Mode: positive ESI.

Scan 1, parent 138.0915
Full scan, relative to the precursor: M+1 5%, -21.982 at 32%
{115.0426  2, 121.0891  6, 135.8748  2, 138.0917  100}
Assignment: Likely formula C8H11NO ([M+H]+, ion C8H12NO+). Confidence 0.72. Retention time: 19.6 min. Energy setting: 35.

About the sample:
Organism or sample type: Mus musculus
Instrument: Thermo Q Exactive Orbitrap
Material: primary NK cells from spleen
Treatment: IL-2 and IL-15 stimulation
Project: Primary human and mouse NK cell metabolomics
